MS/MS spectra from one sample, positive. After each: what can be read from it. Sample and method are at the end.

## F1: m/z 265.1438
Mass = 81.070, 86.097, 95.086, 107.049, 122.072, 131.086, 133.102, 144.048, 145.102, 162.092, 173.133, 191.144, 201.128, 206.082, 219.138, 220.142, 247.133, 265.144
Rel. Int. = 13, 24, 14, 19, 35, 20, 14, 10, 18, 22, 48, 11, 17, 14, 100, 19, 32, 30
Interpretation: Precursor loses H2O to 247.133, CH2O2 to 219.138, CH2O2 + H2O to 201.128, C5H8O4 to 133.102. Small ions: 173.133 C13H17+, 145.102 C11H13+, 133.102 C10H13+, 131.086 C10H11+, 122.072 C6H8N3+, 107.049 C7H7O+, 95.086 C7H11+, 86.097 C5H12N+, 81.070 C6H9+. No formula scored well. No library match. tR 2.8 min.

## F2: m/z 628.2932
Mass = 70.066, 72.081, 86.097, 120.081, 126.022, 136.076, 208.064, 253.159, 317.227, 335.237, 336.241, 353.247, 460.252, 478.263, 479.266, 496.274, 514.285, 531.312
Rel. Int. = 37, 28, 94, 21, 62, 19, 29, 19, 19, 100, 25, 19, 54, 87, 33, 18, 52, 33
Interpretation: Ion formula probably C26H50N3O10S2+. Another ion of the same compound would help confirm this. tR 2.9 min.
Annotated peaks: m/z 70.066 C4H8N+ | m/z 72.081 C4H10N+ | m/z 86.097 C5H12N+ | m/z 120.081 C8H10N+ | m/z 126.022 C2H8NO3S+ | m/z 136.076 C8H10NO+ | m/z 208.064 C7H14NO4S+ | m/z 460.252 C18H42N3O6S2+ (C8H8O4 lost) | m/z 531.312 C26H47N2O7S+ (H3NO3S lost)

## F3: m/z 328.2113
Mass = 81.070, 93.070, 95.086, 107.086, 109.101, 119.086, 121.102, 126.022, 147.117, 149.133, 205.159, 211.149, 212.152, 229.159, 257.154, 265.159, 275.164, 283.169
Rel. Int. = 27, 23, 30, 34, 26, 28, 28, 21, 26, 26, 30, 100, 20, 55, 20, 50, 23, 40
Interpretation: Ion formula probably C17H30NO5+. tR 3.1 min.
Annotated peaks: m/z 81.070 C6H9+ | m/z 93.070 C7H9+ | m/z 95.086 C7H11+ | m/z 107.086 C8H11+ | m/z 109.101 C8H13+ | m/z 119.086 C9H11+ | m/z 121.102 C9H13+ | m/z 147.117 C11H15+ (C6H15NO5 lost) | m/z 149.133 C11H17+ (C6H13NO5 lost) | m/z 205.159 C14H21O+ (C3H9NO4 lost) | m/z 211.149 C16H19+ (CH11NO5 lost) | m/z 229.159 C16H21O+ (CH9NO4 lost) | m/z 257.154 C17H21O2+ (H9NO3 lost) | m/z 275.164 C17H23O3+ (2 H2O + NH3 lost)

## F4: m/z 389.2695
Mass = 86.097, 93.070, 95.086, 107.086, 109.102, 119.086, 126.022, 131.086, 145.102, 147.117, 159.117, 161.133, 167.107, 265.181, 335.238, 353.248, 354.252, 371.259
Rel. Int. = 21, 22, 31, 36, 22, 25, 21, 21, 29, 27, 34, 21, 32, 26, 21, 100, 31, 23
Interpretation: Precursor loses H2O to 371.259, 2 H2O to 353.248, 3 H2O to 335.238. Small ions: 161.133 C12H17+, 159.117 C12H15+, 147.117 C11H15+, 145.102 C11H13+, 131.086 C10H11+, 119.086 C9H11+, 109.102 C8H13+, 107.086 C8H11+, 95.086 C7H11+, 93.070 C7H9+, 86.097 C5H12N+. No formula scored well. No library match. tR 3.0 min.

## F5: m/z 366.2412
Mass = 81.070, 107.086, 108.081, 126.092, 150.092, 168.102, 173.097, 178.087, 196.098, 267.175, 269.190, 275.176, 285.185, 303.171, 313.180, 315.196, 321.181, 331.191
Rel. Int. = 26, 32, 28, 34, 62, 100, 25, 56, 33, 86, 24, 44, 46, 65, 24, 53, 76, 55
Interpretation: Probably not a sample metabolite as such: calcium adduct ion, CaC15H38N2O5+. tR 3.1 min.

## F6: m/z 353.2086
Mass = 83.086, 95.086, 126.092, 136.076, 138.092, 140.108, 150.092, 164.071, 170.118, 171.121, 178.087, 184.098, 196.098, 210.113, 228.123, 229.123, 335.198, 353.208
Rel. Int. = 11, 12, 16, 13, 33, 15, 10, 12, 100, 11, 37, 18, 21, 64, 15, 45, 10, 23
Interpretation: Tentative formulas, best first: C18H29N2O5+ (score 0.73, explains 93%). Top candidate: [M+H]+ of C18H28N2O5. Assuming C18H29N2O5+: peaks explained: 335.198 C18H27N2O4+, 229.123 C15H17O2+, 228.123 C11H18NO4+, 210.113 C11H16NO3+, 196.098 C10H14NO3+, 184.098 C9H14NO3+, 178.087 C10H12NO2+, 170.118 C9H16NO2+, 164.071 C9H10NO2+, 150.092 C9H12NO+, 140.108 C8H14NO+, 138.092 C8H12NO+, 136.076 C8H10NO+, 126.092 C7H12NO+, 95.086 C7H11+, 83.086 C6H11+. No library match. tR 2.8 min.

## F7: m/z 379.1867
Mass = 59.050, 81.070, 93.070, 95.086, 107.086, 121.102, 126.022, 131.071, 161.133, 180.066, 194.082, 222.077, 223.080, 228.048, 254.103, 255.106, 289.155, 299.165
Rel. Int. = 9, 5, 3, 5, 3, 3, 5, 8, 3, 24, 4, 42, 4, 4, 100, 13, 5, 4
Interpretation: Ion formula probably C19H27N2O6+. tR 3.2 min.
Annotated peaks: m/z 59.050 C3H7O+ | m/z 81.070 C6H9+ | m/z 95.086 C7H11+ | m/z 131.071 C6H11O3+ | m/z 180.066 C9H10NO3+ (C10H17NO3 lost) | m/z 222.077 C11H12NO4+ (C8H15NO2 lost) | m/z 254.103 C12H16NO5+ (C7H11NO lost) | m/z 289.155 C16H21N2O3+ (C3H6O3 lost)

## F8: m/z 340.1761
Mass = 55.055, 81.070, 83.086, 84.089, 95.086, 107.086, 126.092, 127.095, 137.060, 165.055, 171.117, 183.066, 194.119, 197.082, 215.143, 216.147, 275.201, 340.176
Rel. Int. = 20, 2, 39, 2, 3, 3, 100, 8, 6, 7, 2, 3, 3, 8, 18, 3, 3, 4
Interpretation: Ion formula probably C17H26NO6+. tR 3.1 min.
Annotated peaks: m/z 55.055 C4H7+ | m/z 83.086 C6H11+ | m/z 126.092 C7H12NO+ | m/z 137.060 C8H9O2+ | m/z 165.055 C9H9O3+ (C8H17NO3 lost) | m/z 197.082 C10H13O4+ (C7H13NO2 lost) | m/z 215.143 C15H19O+ (C2H7NO5 lost) | m/z 340.176 C17H26NO6+ precursor

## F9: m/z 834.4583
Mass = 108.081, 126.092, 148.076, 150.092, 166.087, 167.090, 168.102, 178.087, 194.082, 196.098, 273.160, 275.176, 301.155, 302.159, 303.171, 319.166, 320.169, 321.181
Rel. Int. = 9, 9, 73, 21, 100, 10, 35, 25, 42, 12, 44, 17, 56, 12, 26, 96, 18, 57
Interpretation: Small ions: 150.092 C9H12NO+, 126.092 C7H12NO+, 108.081 C7H10N+. No formula scored well. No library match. tR 3.0 min.

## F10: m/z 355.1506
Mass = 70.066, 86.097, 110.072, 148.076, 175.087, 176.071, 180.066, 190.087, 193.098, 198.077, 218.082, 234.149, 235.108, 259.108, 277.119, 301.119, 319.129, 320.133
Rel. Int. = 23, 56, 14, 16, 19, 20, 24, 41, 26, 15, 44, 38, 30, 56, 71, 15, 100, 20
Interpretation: Ion C16H23N2O7+, likely [M+H]+ of C16H22N2O7; structure open. tR 2.4 min.
Annotated peaks: m/z 70.066 C4H8N+ | m/z 86.097 C5H12N+ | m/z 148.076 C9H10NO+ | m/z 175.087 C10H11N2O+ (C6H12O6 lost) | m/z 176.071 C10H10NO2+ (C6H13NO5 lost) | m/z 180.066 C9H10NO3+ (C7H13NO4 lost) | m/z 190.087 C11H12NO2+ (C5H11NO5 lost) | m/z 193.098 C10H13N2O2+ (C6H10O5 lost) | m/z 198.077 C9H12NO4+ (C7H11NO3 lost) | m/z 218.082 C12H12NO3+ (C4H11NO4 lost) | m/z 234.149 C14H20NO2+ (C2H3NO5 lost) | m/z 235.108 C12H15N2O3+ (C4H8O4 lost) | m/z 259.108 C14H15N2O3+ (C2H8O4 lost) | m/z 277.119 C14H17N2O4+ (C2H6O3 lost) | m/z 301.119 C16H17N2O4+ (3 H2O lost) | m/z 319.129 C16H19N2O5+ (2 H2O lost)

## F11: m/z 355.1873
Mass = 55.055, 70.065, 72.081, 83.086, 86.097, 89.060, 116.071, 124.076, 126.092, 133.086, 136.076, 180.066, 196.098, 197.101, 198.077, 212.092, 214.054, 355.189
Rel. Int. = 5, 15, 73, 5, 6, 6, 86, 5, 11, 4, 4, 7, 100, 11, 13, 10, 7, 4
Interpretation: Tentative formulas, best first: C17H27N2O6+ (score 0.57, explains 89%). Assuming C17H27N2O6+: fragment formulas: 212.092 C10H14NO4+, 198.077 C9H12NO4+, 196.098 C10H14NO3+, 180.066 C9H10NO3+, 126.092 C7H12NO+, 124.076 C7H10NO+, 116.071 C5H10NO2+, 89.060 C4H9O2+, 86.097 C5H12N+, 83.086 C6H11+, 72.081 C4H10N+, 70.065 C4H8N+, 55.055 C4H7+. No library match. tR 2.6 min.

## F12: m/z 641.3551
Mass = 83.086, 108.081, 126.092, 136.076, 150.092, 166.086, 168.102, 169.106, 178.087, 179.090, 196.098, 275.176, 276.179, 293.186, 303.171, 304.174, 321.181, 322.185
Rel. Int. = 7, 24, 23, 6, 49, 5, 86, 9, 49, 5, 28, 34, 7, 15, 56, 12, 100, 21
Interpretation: Ion formula probably C34H49N4O8+. Another ion of the same compound would help confirm this. tR 3.1 min.
Annotated peaks: m/z 83.086 C6H11+ | m/z 108.081 C7H10N+ | m/z 126.092 C7H12NO+ | m/z 136.076 C8H10NO+ | m/z 150.092 C9H12NO+ | m/z 166.086 C9H12NO2+ | m/z 168.102 C9H14NO2+ | m/z 178.087 C10H12NO2+ | m/z 196.098 C10H14NO3+ | m/z 275.176 C16H23N2O2+ | m/z 293.186 C16H25N2O3+ | m/z 303.171 C17H23N2O3+ | m/z 321.181 C17H25N2O4+

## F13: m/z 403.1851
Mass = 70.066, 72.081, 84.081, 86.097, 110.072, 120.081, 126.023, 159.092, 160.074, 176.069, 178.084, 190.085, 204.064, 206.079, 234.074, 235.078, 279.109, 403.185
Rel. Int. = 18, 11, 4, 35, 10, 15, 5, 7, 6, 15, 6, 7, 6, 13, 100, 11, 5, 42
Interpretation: Small ions: 159.092 C10H11N2+, 120.081 C8H10N+, 110.072 C5H8N3+, 86.097 C5H12N+, 72.081 C4H10N+, 70.066 C4H8N+. No formula scored well. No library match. tR 2.7 min.

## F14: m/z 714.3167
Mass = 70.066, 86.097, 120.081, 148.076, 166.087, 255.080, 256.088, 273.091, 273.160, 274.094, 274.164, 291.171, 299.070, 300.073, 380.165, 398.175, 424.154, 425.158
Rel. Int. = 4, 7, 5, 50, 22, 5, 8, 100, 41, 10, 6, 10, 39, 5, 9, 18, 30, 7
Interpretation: Small ions: 120.081 C8H10N+, 86.097 C5H12N+. No formula scored well. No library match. tR 3.3 min.

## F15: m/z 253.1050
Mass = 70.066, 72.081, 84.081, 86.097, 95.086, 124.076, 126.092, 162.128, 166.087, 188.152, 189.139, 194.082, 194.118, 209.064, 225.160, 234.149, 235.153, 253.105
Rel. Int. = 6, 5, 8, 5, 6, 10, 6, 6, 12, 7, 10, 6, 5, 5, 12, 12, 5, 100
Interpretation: Small ions: 124.076 C7H10NO+, 95.086 C7H11+, 86.097 C5H12N+, 84.081 C5H10N+, 72.081 C4H10N+, 70.066 C4H8N+. No formula scored well. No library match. tR 2.4 min.

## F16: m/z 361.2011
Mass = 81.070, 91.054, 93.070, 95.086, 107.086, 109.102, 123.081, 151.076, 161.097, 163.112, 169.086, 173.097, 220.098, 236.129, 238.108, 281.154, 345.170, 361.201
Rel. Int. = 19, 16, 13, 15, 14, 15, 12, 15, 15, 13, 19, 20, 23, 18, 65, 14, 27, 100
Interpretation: The ion is C21H29O5+. tR 3.3 min.
Annotated peaks: m/z 81.070 C6H9+ | m/z 91.054 C7H7+ | m/z 93.070 C7H9+ | m/z 95.086 C7H11+ | m/z 107.086 C8H11+ | m/z 109.102 C8H13+ | m/z 123.081 C8H11O+ | m/z 151.076 C9H11O2+ | m/z 161.097 C11H13O+ | m/z 163.112 C11H15O+ (C10H14O4 lost) | m/z 169.086 C9H13O3+ (C12H16O2 lost) | m/z 173.097 C12H13O+ (C9H16O4 lost) | m/z 281.154 C19H21O2+ (C2H8O3 lost) | m/z 345.170 C20H25O5+ (CH4 lost) | m/z 361.201 C21H29O5+ precursor
Candidates for C21H28O5 [M+H]+, with the chance of each: CC12OCC3OC4=C5CC=C6CC(O)C(O)CC6(C)C5CCC4(CO1)C32: 0.08 | CC1OC2C(=O)C3C(CC=C4CC(O)C(O)CC43C)C3C(=O)CC1C23C: 0.05 | something else: 0.87

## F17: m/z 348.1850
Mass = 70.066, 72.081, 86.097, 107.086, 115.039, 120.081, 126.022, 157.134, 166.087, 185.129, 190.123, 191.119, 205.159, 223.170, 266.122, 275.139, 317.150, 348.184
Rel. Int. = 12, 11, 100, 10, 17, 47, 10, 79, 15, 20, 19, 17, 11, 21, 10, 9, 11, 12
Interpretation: Ion formula probably C16H30NO5S+. A better scan would help confirm this. tR 2.4 min.
Annotated peaks: m/z 70.066 C4H8N+ | m/z 72.081 C4H10N+ | m/z 86.097 C5H12N+ | m/z 107.086 C8H11+ | m/z 115.039 C5H7O3+ | m/z 120.081 C8H10N+ | m/z 126.022 C2H8NO3S+ | m/z 166.087 C9H12NO2+ (C7H18O3S lost) | m/z 190.123 C12H16NO+ (C4H14O4S lost) | m/z 205.159 C14H21O+ (C2H9NO4S lost) | m/z 223.170 C14H23O2+ (C2H7NO3S lost) | m/z 266.122 C14H20NO2S+ (C2H10O3 lost) | m/z 348.184 C16H30NO5S+ precursor

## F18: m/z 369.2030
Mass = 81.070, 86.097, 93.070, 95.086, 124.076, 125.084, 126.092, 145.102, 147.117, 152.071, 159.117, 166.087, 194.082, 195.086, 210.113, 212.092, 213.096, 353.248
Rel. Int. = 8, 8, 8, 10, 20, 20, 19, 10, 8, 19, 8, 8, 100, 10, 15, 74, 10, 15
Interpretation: Small ions: 159.117 C12H15+, 152.071 C8H10NO2+, 147.117 C11H15+, 145.102 C11H13+, 126.092 C7H12NO+, 124.076 C7H10NO+, 95.086 C7H11+, 93.070 C7H9+, 86.097 C5H12N+, 81.070 C6H9+. Tentative formulas, best first: C18H29N2O6+ (score 0.27, explains 87%). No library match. tR 2.9 min.

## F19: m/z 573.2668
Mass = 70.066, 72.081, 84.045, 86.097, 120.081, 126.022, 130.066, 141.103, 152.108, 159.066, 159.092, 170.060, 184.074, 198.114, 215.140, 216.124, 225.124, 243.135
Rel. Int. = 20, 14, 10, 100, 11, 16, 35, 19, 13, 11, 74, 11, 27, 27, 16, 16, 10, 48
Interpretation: Small ions: 159.092 C10H11N2+, 152.108 C9H14NO+, 141.103 C7H13N2O+, 130.066 C9H8N+, 120.081 C8H10N+, 86.097 C5H12N+, 84.045 C4H6NO+, 72.081 C4H10N+, 70.066 C4H8N+. No formula scored well. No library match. tR 3.2 min.

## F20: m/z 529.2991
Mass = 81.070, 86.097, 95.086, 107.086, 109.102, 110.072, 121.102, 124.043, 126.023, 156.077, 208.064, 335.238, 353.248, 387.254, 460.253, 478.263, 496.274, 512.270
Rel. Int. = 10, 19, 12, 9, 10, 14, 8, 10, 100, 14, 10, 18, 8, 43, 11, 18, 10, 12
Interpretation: Small ions: 156.077 C6H10N3O2+, 121.102 C9H13+, 110.072 C5H8N3+, 109.102 C8H13+, 107.086 C8H11+, 95.086 C7H11+, 86.097 C5H12N+, 81.070 C6H9+. No formula scored well. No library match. tR 3.3 min.

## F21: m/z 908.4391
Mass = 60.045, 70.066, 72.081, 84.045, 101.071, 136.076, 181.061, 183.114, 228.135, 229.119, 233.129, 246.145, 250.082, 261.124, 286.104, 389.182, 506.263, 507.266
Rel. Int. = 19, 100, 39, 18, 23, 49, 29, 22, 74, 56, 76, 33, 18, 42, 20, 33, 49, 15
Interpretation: Ion formula probably C40H62N9O15+. tR 2.3 min.
Annotated peaks: m/z 60.045 C2H6NO+ | m/z 70.066 C4H8N+ | m/z 72.081 C4H10N+ | m/z 84.045 C4H6NO+ | m/z 101.071 C4H9N2O+ | m/z 136.076 C8H10NO+ | m/z 181.061 C8H9N2O3+ | m/z 183.114 C9H15N2O2+ | m/z 228.135 C10H18N3O3+ | m/z 229.119 C10H17N2O4+ | m/z 233.129 C13H17N2O2+ | m/z 246.145 C10H20N3O4+ | m/z 250.082 C11H12N3O4+ | m/z 261.124 C14H17N2O3+ | m/z 286.104 C11H16N3O6+

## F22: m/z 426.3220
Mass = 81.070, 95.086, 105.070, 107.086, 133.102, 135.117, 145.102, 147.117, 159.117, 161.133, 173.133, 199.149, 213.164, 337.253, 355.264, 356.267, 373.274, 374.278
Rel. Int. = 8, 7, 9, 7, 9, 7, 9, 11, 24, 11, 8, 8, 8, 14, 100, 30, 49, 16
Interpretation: [M+NH4]+ of C24H40O5, probably Muricholic acid, CC(CCC(=O)O)C1CCC2C3C(O)C(O)C4CC(O)CCC4(C)C3CCC12C. Class: Steroids and steroid derivatives. tR 4.0 min.
Annotated peaks: m/z 81.070 C6H9+ | m/z 95.086 C7H11+ | m/z 105.070 C8H9+ | m/z 107.086 C8H11+ | m/z 133.102 C10H13+ | m/z 135.117 C10H15+ | m/z 145.102 C11H13+ | m/z 147.117 C11H15+ | m/z 159.117 C12H15+ | m/z 161.133 C12H17+ | m/z 173.133 C13H17+ | m/z 199.149 C15H19+ | m/z 213.164 C16H21+ | m/z 337.253 C24H33O+ (H11NO4 lost) | m/z 355.264 C24H35O2+ (H9NO3 lost) | m/z 373.274 C24H37O3+ (2 H2O + NH3 lost)
Candidates for C24H40O5 [M+NH4]+, with the chance of each: Muricholic acid, CC(CCC(=O)O)C1CCC2C3C(O)C(O)C4CC(O)CCC4(C)C3CCC12C: 0.73 | CC(CCC(=O)O)C1CCC2C3C(O)CC4CC(O)CCC4(C)C3C(O)CC12C: 0.05 | something else: 0.22

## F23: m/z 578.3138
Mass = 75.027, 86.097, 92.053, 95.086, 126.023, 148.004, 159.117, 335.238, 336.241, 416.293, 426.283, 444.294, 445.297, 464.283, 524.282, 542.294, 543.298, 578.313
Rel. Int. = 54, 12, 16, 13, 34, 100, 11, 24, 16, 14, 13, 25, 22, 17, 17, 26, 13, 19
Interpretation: Ion formula probably C29H49NNaO7S+. tR 3.7 min.
Annotated peaks: m/z 75.027 C3H7S+ | m/z 86.097 C5H12N+ | m/z 92.053 C3H10NS+ | m/z 95.086 C7H11+ | m/z 126.023 C2H8NO3S+ | m/z 148.004 C2H7NNaO3S+ | m/z 159.117 C12H15+ | m/z 335.238 C19H36NaOS+ | m/z 578.313 C29H49NNaO7S+ precursor

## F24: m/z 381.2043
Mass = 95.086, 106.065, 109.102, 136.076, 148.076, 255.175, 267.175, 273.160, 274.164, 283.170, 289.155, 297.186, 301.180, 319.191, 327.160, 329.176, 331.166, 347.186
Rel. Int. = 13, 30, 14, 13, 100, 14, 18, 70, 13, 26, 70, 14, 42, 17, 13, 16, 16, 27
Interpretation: Small ions: 136.076 C8H10NO+, 109.102 C8H13+, 106.065 C7H8N+, 95.086 C7H11+. No formula scored well. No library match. tR 3.4 min.

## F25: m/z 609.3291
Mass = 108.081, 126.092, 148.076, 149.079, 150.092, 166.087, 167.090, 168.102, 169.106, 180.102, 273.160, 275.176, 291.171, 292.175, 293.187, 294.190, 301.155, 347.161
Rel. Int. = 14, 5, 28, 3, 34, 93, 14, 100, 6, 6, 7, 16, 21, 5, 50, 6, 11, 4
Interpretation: Ion C33H45N4O7+, likely [M+H]+ of C33H44N4O7; structure open. Class: Tetrapyrroles and derivatives. tR 3.9 min.
Annotated peaks: m/z 108.081 C7H10N+ | m/z 126.092 C7H12NO+ | m/z 148.076 C9H10NO+ | m/z 150.092 C9H12NO+ | m/z 166.087 C9H12NO2+ | m/z 168.102 C9H14NO2+ | m/z 180.102 C10H14NO2+ | m/z 273.160 C16H21N2O2+ | m/z 275.176 C16H23N2O2+ | m/z 291.171 C16H23N2O3+ | m/z 293.187 C16H25N2O3+ | m/z 301.155 C17H21N2O3+ | m/z 347.161 C18H23N2O5+
Candidates for C33H44N4O7 [M+H]+, with the chance of each: CCC1=C(C)C(Cc2[nH]c(Cc3[nH]c(CC4NC(=O)C(C)=C4CCO)c(C)c3CCC(=O)O)c(CCC(=O)O)c2C)NC1=O: 0.10 | something else: 0.90

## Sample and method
Organism: Mus musculus
Instrument: Q Exactive
Preparation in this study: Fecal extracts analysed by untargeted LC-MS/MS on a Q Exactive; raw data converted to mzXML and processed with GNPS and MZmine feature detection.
This injection: material: feces
Dataset: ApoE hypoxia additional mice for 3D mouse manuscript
Keywords: bile acids, murine
